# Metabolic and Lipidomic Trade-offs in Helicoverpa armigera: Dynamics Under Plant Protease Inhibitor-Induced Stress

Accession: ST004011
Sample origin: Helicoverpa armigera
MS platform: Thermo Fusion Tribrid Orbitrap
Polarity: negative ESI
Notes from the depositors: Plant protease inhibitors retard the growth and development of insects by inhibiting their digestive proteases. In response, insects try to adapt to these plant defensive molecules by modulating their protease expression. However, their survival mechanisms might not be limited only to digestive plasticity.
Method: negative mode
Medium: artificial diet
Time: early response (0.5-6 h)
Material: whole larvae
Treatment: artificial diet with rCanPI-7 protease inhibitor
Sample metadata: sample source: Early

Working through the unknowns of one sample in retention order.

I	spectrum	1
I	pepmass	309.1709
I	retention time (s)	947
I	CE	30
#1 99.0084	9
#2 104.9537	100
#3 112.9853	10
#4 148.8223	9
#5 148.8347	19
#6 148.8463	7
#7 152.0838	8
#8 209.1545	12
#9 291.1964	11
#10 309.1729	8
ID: Best ion formula, uncertain: C17H25O5-. The call may need more than this one scan. Some main peaks are unassigned, so the spectrum may be mixed. The spectrum may be mixed.

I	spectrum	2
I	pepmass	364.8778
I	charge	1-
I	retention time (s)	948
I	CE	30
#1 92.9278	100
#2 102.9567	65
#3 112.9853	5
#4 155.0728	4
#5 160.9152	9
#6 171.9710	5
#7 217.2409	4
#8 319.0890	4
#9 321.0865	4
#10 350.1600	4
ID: Likely inorganic or metal-containing ion.

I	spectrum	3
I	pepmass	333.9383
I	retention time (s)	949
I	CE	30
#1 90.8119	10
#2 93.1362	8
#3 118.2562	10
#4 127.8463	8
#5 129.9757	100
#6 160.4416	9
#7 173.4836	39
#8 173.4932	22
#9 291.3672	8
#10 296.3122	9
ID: Likely inorganic or metal-containing ion. A better scan would help confirm this.

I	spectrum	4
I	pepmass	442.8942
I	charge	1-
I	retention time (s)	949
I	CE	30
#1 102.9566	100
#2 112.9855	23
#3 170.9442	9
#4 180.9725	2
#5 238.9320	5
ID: Likely inorganic or metal-containing ion.

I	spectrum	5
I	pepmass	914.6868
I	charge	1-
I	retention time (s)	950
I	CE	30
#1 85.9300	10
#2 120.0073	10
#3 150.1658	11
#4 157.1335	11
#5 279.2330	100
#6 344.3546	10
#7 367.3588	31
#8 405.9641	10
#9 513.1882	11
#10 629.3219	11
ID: Likely the lipid PC 42:2 (C50H96NO8P, [M+HCOO]-).

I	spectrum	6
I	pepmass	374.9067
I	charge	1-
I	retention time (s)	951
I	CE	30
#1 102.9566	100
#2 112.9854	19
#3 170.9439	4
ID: Probably not a sample metabolite as such: salt cluster ion, C5H5O10ClNa5-.

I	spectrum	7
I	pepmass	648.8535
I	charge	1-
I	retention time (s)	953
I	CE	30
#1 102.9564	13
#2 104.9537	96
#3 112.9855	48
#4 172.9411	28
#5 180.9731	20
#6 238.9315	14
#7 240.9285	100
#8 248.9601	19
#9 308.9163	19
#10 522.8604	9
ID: Likely inorganic or metal-containing ion.

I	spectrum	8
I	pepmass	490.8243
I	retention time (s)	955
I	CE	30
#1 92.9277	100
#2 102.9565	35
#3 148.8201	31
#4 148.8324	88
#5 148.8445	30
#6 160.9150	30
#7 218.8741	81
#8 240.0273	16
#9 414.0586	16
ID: Likely inorganic or metal-containing ion.

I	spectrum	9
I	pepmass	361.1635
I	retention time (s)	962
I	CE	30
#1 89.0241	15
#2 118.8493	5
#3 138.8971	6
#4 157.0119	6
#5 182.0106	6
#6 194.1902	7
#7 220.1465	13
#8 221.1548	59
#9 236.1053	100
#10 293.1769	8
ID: [M-H+HCOONa]- of C17H26O4; best candidate, uncertain: CC(C)(C)C1=CC(O)(CCC(=O)O)C=C(C(C)(C)C)C1=O. Another ion of the same compound would help confirm this.

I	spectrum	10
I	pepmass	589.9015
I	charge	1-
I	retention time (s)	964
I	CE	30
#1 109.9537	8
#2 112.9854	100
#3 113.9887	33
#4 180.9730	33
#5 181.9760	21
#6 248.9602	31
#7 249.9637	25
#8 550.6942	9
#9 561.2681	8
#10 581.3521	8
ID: Likely inorganic or metal-containing ion.

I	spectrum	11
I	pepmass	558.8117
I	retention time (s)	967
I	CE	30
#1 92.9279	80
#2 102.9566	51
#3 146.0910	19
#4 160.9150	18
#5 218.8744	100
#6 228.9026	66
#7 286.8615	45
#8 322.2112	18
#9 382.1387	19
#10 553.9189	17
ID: Likely inorganic or metal-containing ion.

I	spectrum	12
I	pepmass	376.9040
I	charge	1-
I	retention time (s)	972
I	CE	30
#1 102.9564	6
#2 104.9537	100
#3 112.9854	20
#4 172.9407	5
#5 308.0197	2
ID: Likely inorganic or metal-containing ion.

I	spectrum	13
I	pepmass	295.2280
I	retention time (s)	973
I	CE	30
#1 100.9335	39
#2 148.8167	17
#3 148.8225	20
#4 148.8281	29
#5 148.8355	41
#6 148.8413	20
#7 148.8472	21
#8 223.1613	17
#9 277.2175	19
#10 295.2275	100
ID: Neutral losses: H2O to 277.2175. Best ion formula, uncertain: C18H31O3-. A better scan would help confirm this. Some main peaks are unassigned, so the spectrum may be mixed.

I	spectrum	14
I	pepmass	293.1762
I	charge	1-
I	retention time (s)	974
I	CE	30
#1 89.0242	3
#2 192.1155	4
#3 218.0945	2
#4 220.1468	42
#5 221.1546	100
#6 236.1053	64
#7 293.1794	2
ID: Candidate ion formulas, none certain: C17H25O4- (score 0.87, explains 97%). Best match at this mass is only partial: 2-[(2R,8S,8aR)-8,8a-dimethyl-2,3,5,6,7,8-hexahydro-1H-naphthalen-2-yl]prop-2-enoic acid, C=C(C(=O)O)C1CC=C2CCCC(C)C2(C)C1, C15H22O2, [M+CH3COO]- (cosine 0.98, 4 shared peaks).

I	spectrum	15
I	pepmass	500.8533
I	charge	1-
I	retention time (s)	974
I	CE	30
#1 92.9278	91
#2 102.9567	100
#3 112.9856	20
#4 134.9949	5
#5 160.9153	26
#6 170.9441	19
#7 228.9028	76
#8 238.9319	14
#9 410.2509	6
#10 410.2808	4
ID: Likely inorganic or metal-containing ion.

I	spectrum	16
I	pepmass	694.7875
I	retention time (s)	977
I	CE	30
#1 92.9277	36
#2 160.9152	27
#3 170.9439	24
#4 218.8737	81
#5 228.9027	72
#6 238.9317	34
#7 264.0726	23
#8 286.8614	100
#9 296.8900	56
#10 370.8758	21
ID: Likely inorganic or metal-containing ion.

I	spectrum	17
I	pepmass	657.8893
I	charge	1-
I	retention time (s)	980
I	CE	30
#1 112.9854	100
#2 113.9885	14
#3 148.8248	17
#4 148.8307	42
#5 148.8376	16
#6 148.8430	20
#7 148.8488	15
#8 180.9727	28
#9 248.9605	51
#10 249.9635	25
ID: Likely inorganic or metal-containing ion.

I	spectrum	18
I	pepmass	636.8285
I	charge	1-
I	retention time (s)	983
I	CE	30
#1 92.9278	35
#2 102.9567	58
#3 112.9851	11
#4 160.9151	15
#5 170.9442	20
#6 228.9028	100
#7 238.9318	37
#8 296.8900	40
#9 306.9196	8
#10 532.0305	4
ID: Likely inorganic or metal-containing ion.

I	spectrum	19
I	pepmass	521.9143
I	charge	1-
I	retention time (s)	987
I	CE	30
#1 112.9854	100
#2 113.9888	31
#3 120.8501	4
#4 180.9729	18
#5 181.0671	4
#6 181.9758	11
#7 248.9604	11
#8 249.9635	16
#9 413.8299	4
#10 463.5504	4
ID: Likely inorganic or metal-containing ion.

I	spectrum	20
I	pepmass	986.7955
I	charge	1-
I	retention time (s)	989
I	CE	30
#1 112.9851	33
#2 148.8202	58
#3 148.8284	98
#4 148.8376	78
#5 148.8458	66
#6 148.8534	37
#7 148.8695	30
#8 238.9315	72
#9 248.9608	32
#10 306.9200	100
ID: Probably not a sample metabolite as such: salt cluster ion, C14H14O28ClNa14-.

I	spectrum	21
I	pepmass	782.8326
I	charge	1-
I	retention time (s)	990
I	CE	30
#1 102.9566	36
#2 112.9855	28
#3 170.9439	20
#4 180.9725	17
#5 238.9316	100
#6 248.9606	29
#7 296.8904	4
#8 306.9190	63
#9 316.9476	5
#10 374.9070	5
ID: Probably not a sample metabolite as such: salt cluster ion, C11H11O22ClNa11-.

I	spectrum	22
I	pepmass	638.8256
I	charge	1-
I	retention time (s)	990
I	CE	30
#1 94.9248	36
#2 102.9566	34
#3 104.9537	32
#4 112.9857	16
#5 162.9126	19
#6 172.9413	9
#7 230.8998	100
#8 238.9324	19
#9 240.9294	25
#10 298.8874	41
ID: Likely inorganic or metal-containing ion.

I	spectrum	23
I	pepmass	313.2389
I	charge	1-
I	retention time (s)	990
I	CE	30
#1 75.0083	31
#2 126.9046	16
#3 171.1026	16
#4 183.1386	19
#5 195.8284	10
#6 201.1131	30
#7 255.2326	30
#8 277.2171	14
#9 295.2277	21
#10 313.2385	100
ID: Neutral losses: H2O to 295.2277, 2 H2O to 277.2171. Likely the lipid FA 18:1;O2 (C18H34O4, [M-H]-).

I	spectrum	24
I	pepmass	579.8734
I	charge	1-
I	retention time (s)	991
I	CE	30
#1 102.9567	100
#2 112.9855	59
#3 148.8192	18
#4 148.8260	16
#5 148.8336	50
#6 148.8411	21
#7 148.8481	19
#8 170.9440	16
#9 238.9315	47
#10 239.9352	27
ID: Likely inorganic or metal-containing ion.

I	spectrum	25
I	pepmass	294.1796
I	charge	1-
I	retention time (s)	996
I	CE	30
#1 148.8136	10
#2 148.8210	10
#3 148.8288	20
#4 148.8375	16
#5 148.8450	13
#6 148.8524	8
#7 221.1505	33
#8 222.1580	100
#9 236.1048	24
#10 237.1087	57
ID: Composition C17H25O4-; not identified further. What was isolated is the M+1 isotope of that ion.

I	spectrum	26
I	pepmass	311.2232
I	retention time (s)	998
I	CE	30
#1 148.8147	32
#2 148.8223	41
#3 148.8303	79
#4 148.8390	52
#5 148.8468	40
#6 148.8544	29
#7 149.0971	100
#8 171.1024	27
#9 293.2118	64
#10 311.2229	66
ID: Neutral losses: H2O to 293.2118. Composition C18H31O4-; not identified further. A better scan would help confirm this.

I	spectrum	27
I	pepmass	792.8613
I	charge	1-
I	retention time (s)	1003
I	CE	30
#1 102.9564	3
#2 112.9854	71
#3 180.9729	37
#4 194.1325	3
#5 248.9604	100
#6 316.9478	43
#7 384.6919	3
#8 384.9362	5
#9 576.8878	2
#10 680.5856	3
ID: Probably not a sample metabolite as such: salt cluster ion, C12H8O20F6Na9-.

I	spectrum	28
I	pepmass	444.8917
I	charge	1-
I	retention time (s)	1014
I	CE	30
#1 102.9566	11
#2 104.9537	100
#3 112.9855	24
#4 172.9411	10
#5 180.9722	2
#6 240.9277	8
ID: Likely inorganic or metal-containing ion.

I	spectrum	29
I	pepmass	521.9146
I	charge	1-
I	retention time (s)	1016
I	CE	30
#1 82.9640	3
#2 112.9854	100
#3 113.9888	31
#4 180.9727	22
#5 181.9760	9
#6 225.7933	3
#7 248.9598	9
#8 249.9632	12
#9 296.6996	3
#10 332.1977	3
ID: Likely inorganic or metal-containing ion.

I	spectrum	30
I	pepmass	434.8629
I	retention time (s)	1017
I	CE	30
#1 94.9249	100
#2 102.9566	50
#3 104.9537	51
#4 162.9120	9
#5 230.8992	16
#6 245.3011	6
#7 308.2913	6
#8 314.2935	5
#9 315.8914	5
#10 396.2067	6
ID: Likely inorganic or metal-containing ion.
